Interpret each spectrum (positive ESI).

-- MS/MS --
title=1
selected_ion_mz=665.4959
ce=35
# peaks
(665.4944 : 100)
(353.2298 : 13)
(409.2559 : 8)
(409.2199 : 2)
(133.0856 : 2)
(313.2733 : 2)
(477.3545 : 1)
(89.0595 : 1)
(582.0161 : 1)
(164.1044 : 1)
C37H70NaO8+; most likely C37H70O8 as [M+Na]+. No structure assigned. (p = 0.82). Observed at 3.3 min.
Peak assignments: 313.2733 C19H37O3+; 409.2199 C20H34NaO7+; 409.2559 C21H38NaO6+; 477.3545 C27H50NaO5+; 665.4944 C37H70NaO8+ (precursor)

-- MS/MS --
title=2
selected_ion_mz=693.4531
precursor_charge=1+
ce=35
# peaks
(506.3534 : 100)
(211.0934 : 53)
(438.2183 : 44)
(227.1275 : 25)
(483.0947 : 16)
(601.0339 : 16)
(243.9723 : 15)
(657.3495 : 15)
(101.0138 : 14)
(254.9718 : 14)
Ion formula C37H66NaO10+; adduct and structure open. A better scan would help confirm this. Observed at 3.3 min.

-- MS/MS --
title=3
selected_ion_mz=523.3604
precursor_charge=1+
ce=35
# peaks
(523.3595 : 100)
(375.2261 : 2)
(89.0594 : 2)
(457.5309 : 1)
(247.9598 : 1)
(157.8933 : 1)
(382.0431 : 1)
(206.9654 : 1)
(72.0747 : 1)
Ion formula C28H52NaO7+; adduct and structure open. A better scan would help confirm this. Observed at 3.2 min.

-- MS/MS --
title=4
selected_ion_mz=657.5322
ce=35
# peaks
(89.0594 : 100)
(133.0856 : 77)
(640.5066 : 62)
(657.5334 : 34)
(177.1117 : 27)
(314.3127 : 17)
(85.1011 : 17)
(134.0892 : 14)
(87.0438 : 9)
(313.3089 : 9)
Best ion formula, uncertain: C37H74N2O5P+. This ion alone may not settle the call. (p = 0.76). Observed at 3.2 min.
Peak assignments: 85.1011 C6H13+; 87.0438 C4H7O2+; 313.3089 C20H41O2+; 640.5066 C37H71NO5P+ (NH3 lost); 657.5334 C37H74N2O5P+ (precursor)

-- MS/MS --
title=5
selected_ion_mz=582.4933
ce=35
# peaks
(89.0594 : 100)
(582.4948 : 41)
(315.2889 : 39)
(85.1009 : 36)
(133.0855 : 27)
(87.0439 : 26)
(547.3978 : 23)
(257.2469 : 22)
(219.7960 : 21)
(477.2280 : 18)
C31H68NO8+; most likely C31H64O8 as [M+NH4]+. No structure assigned. A better scan would help confirm this. (p = 0.75). Observed at 3.2 min.
Ranked candidates for C31H64O8 [M+NH4]+: CCCCCCCCCCCCCCCCCOCCOCCOCCOCCOCCOCCOCCO, p=28%; CCCCCCCCCCCCOCCOCCOCCOCCOCCOCCOCCOCCCCC, p=8%; none of these, p=64%
Peak assignments: 85.1009 C6H13+; 87.0439 C4H7O2+; 257.2469 C16H33O2+; 315.2889 C19H39O3+; 582.4948 C31H68NO8+ (precursor)

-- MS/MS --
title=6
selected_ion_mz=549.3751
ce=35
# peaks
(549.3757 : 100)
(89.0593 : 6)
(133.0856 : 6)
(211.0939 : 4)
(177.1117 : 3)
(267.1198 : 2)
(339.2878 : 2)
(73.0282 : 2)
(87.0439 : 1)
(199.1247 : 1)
Best ion formula, uncertain: C30H54NaO7+. Observed at 3.2 min.
Peak assignments: 73.0282 C3H5O2+; 87.0439 C4H7O2+; 211.0939 C9H16NaO4+; 267.1198 C12H20NaO5+; 339.2878 C21H39O3+; 549.3757 C30H54NaO7+ (precursor)

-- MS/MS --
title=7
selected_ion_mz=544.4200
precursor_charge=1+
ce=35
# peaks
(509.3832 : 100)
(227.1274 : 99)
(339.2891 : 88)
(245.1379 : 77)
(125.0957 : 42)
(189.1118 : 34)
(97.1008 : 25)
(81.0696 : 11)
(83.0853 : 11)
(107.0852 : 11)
Best ion formula, uncertain: C30H58NO7+. Observed at 3.2 min.
Peak assignments: 81.0696 C6H9+; 83.0853 C6H11+; 97.1008 C7H13+; 107.0852 C8H11+; 125.0957 C8H13O+; 189.1118 C9H17O4+; 227.1274 C12H19O4+; 245.1379 C12H21O5+; 339.2891 C21H39O3+; 509.3832 C30H53O6+ (H2O + NH3 lost)

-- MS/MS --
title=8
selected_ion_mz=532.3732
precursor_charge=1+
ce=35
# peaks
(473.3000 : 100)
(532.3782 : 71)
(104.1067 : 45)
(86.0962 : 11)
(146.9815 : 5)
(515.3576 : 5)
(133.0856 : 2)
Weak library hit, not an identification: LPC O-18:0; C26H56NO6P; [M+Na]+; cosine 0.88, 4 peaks. Ranked ion formulas (unconfirmed): C26H56NNaO6P+ (score 0.72, explains 80%). If right, neutral C26H56NO6P, [M+Na]+. If C26H56NNaO6P+: fragment formulas: 473.3000 C23H47NaO6P+, 146.9815 C2H5NaO4P+, 104.1067 C5H14NO+, 86.0962 C5H12N+. Neutral losses: C3H9N to 473.3000. Observed at 3.2 min.

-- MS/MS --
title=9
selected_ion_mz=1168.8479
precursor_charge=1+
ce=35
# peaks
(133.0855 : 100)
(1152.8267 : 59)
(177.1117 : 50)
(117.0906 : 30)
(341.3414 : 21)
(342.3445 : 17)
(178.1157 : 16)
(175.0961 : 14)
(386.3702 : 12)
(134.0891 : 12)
[M+NH4]+ of C58H118O21; a weak lead is CCCCCCCCCCCCCCCCCCOCCOCCOCCOCCOCCOCCOCCOCCOCCOCCOCCOCCOCCOCCOCCOCCOCCOCCOCCOCCO or something close to it. (p = 0.50). Observed at 3.2 min.
Ranked candidates for C58H118O21 [M+NH4]+: CCCCCCCCCCCCCCCCCCOCCOCCOCCOCCOCCOCCOCCOCCOCCOCCOCCOCCOCCOCCOCCOCCOCCOCCOCCOCCO, p=33%; none of these, p=67%
Peak assignments: 117.0906 C6H13O2+; 175.0961 C8H15O4+; 177.1117 C8H17O4+; 341.3414 C22H45O2+

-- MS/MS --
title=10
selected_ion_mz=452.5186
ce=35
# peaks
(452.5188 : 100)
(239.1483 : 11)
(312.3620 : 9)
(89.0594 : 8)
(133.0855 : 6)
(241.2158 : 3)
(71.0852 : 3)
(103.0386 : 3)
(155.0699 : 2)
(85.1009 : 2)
Best ion formula, uncertain: C31H66N+. The spectrum may be mixed. Observed at 3.2 min.

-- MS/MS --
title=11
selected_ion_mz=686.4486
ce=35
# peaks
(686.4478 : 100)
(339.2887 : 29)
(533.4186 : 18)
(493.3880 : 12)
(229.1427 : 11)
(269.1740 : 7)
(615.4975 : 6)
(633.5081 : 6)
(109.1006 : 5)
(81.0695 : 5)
Best ion formula, uncertain: C37H65KN3O6+. This ion alone may not settle the call. (p = 0.75) The spectrum may be mixed. Observed at 3.3 min.
Peak assignments: 81.0695 C6H9+; 109.1006 C8H13+; 229.1427 C12H21O4+; 269.1740 C15H25O4+; 339.2887 C21H39O3+; 493.3880 C30H53O5+; 533.4186 C33H57O5+; 686.4478 C37H65KN3O6+ (precursor)

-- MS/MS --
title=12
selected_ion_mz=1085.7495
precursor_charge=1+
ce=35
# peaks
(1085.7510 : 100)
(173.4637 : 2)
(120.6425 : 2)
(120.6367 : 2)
Best ion formula, uncertain: C54H110NaO19+. This ion alone may not settle the call. Observed at 3.3 min.

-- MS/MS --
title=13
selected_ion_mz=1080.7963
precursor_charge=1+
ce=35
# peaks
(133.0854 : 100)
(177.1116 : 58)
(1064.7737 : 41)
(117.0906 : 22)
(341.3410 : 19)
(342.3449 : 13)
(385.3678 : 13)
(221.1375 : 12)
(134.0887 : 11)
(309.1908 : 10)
[M+NH4]+ of C54H110O19; a weak lead is CCCCCCCCCCCCCCCCCCOCCOCCOCCOCCOCCOCCOCCOCCOCCOCCOCCOCCOCCOCCOCCOCCOCCOCCO or something close to it. (p = 0.51). Observed at 3.3 min.
Ranked candidates for C54H110O19 [M+NH4]+: CCCCCCCCCCCCCCCCCCOCCOCCOCCOCCOCCOCCOCCOCCOCCOCCOCCOCCOCCOCCOCCOCCOCCOCCO, p=30%; none of these, p=70%
Peak assignments: 117.0906 C6H13O2+; 177.1116 C8H17O4+; 221.1375 C10H21O5+; 309.1908 C14H29O7+; 341.3410 C22H45O2+; 385.3678 C24H49O3+

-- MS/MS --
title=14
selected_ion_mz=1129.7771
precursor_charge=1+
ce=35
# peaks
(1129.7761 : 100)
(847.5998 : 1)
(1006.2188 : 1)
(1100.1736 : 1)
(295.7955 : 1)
Best ion formula, uncertain: C56H114NaO20+. This ion alone may not settle the call. Observed at 3.3 min.

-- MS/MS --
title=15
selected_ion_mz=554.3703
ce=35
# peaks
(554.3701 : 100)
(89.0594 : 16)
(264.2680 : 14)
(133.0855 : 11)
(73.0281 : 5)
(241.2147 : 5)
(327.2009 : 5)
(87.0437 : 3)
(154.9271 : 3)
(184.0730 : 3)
Best ion formula, uncertain: C30H52NO8+. The call may need more than this one scan. (p = 0.59) The spectrum may be mixed. Observed at 3.3 min.
Ranked candidates for C30H51NO8 [M+H]+: CCC1OC(=O)CC(O)C(C)C(OC2OC(C)CC(N(C)C)C2O)C(C)CC(C)C(=O)C=CC2(C)OC2C1C, p=13%; Izenamicin B2, CCC1OC(=O)CC(O)C(C)C(OC2OC(C)CC(N(C)C)C2O)C(C)CC(C)C(=O)C=CC(C)=CC1CO, p=10%; CCC1OC(=O)C(C)=CC(C)C(OC2OC(C)CC(N(C)C)C2O)C(C)(OC)CC(C)C(=O)C(C)=CC1(C)O, p=7%; CCC1OC(=O)C(C)C(O)C(C)C(OC2OC(C)CC(N(C)C)C2O)C(C)(OC)CC(C)=C2OC1(C)C=C2C, p=5%; none of these, p=65%
Peak assignments: 73.0281 C3H5O2+; 87.0437 C4H7O2+; 184.0730 C9H12O4+•; 241.2147 C15H29O2+; 264.2680 C18H34N+; 327.2009 C14H31O8+; 554.3701 C30H52NO8+ (precursor)

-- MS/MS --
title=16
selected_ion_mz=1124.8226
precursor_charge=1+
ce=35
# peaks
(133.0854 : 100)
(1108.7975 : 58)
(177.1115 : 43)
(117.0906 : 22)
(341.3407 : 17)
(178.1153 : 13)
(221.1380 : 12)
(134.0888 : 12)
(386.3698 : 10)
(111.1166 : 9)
[M+NH4]+ of C56H114O20; a weak lead is CCCCCCCCCCCCCCCCCCOCCOCCOCCOCCOCCOCCOCCOCCOCCOCCOCCOCCOCCOCCOCCOCCOCCOCCOCCO or something close to it. (p = 0.52). Observed at 3.2 min.
Ranked candidates for C56H114O20 [M+NH4]+: CCCCCCCCCCCCCCCCCCOCCOCCOCCOCCOCCOCCOCCOCCOCCOCCOCCOCCOCCOCCOCCOCCOCCOCCOCCO, p=47%; none of these, p=53%
Peak assignments: 111.1166 C8H15+; 117.0906 C6H13O2+; 177.1115 C8H17O4+; 221.1380 C10H21O5+; 341.3407 C22H45O2+

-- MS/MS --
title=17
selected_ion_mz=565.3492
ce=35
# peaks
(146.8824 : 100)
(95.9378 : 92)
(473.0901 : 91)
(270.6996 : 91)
Ion formula C30H54KO7+; adduct and structure open. This ion alone may not settle the call. Much of the strong signal is not assigned to this ion. Observed at 3.3 min.

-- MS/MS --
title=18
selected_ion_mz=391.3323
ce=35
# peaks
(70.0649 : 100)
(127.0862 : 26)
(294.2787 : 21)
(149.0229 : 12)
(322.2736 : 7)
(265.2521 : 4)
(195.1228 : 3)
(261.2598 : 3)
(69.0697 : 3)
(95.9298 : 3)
Ranked ion formulas (unconfirmed): C24H43N2O2+ (score 0.42, explains 74%). Fragments with one fitting formula: 127.0862 C6H11N2O+, 70.0649 C4H8N+. Commonly read as 70.0649 (proline immonium), though other structures fit. Observed at 3.2 min.

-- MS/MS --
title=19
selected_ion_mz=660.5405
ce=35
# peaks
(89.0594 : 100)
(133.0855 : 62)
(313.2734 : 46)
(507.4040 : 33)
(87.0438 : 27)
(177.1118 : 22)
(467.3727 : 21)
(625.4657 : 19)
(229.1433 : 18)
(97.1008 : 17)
Best ion formula, uncertain: C37H74NO8+. (p = 0.69) The spectrum may be mixed. Observed at 3.3 min.
Peak assignments: 87.0438 C4H7O2+; 97.1008 C7H13+; 229.1433 C12H21O4+; 313.2734 C19H37O3+

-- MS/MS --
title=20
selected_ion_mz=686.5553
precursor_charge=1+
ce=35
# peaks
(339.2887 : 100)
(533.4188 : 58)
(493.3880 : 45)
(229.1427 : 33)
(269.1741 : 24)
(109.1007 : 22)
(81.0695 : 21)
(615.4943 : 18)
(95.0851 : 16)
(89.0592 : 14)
Best ion formula, uncertain: C39H76NO8+. Observed at 3.3 min.
Peak assignments: 81.0695 C6H9+; 95.0851 C7H11+; 109.1007 C8H13+; 229.1427 C12H21O4+; 269.1741 C15H25O4+; 339.2887 C21H39O3+; 615.4943 C39H67O5+ (H9NO3 lost)

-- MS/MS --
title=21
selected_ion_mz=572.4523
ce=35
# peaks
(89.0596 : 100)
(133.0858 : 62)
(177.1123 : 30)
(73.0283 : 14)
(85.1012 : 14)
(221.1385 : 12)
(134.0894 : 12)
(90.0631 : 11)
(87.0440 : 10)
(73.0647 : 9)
Ranked ion formulas (unconfirmed): C32H62NO7+ (score 0.66, explains 74%). If C32H62NO7+: fragment formulas: 87.0440 C4H7O2+, 85.1012 C6H13+, 73.0647 C4H9O+, 73.0283 C3H5O2+. The spectrum may be mixed. Observed at 3.2 min.

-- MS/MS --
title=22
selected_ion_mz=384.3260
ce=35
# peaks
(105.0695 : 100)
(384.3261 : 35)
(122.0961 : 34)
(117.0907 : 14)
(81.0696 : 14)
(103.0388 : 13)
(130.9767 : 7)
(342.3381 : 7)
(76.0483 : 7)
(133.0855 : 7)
Tentatively the lipid FA 18:2 amide of phenethylamine (C26H41NO, [M+H]+). (p = 0.68). Observed at 3.2 min.
Peak assignments: 81.0696 C6H9+; 105.0695 C8H9+; 122.0961 C8H12N+; 384.3261 C26H42NO+ (precursor)

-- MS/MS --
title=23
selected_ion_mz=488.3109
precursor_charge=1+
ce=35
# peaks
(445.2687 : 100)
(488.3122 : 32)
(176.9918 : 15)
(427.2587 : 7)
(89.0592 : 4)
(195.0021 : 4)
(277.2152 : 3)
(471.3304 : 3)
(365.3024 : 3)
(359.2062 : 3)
Likely the lipid LPE O-18:1 (C23H48NO6P, [M+Na]+). (p = 0.70). Observed at 3.2 min.
Peak assignments: 176.9918 C3H7NaO5P+; 427.2587 C21H41NaO5P+ (C2H7NO lost); 445.2687 C21H43NaO6P+ (C2H5N lost); 488.3122 C23H48NNaO6P+ (precursor)

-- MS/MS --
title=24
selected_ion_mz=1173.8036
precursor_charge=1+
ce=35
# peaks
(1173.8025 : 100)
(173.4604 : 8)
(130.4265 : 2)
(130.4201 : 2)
Best ion formula, uncertain: C58H118NaO21+. This ion alone may not settle the call. Observed at 3.2 min.

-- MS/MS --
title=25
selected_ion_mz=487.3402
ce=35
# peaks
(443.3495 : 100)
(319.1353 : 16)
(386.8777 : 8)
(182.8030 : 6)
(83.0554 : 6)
Best ion formula, uncertain: C30H47O5+. A better scan would help confirm this. (p = 0.90) The spectrum may be mixed. Observed at 3.3 min.
Ranked candidates for C30H46O5 [M+H]+: Quillaic acid, CC1(C)CCC2(C(=O)O)C(O)CC3(C)C(=CCC4C5(C)CCC(O)C(C)(C=O)C5CCC43C)C2C1, p=25%; none of these, p=75%
Peak assignments: 443.3495 C29H47O3+ (CO2 lost)

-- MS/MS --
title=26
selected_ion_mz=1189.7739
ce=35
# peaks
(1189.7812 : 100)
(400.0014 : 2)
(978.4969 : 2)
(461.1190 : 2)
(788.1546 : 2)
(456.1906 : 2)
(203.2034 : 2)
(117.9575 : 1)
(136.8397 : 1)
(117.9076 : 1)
Best ion formula, uncertain: C58H118KO21+. This ion alone may not settle the call. Observed at 3.2 min.

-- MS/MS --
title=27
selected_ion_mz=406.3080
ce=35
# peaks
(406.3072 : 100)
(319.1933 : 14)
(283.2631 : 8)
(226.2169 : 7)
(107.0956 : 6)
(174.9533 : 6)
Best ion formula, uncertain: C26H41NNaO+. This ion alone may not settle the call. Observed at 3.3 min.

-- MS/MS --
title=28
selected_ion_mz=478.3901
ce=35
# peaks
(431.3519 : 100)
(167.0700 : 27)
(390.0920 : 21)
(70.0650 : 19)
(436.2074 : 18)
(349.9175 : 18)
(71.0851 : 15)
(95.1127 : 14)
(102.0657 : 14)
Best ion formula, uncertain: C29H52NO4+. A better scan would help confirm this. (p = 0.89). Observed at 3.3 min.
Peak assignments: 71.0851 C5H11+; 167.0700 C9H11O3+; 431.3519 C28H47O3+ (CH5NO lost)

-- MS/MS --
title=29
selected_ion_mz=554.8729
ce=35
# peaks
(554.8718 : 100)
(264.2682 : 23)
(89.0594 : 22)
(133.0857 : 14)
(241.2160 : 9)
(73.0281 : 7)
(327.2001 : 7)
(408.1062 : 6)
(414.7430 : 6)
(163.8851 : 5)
Fragments with one fitting formula: 89.0594 C4H9O2+, 73.0281 C3H5O2+. Commonly read as 89.0594 (polyethylene glycol unit), though other structures fit. The spectrum may be mixed. Observed at 3.3 min.

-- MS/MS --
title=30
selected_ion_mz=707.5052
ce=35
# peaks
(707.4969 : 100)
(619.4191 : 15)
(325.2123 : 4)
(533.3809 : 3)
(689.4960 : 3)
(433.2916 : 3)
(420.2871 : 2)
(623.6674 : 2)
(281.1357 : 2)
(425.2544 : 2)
No annotation. Observed at 3.3 min.

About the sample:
Organism: Homo sapiens
Instrument: Obitrap ID-X Tribrid
Sample metadata: clinical group: deceased body donor; method: reversed-phase C18, positive ESI, lipidomics; material: tibial bone; time: 2-10 days (fresh, pre-placement); decomposition stage: Fresh
Data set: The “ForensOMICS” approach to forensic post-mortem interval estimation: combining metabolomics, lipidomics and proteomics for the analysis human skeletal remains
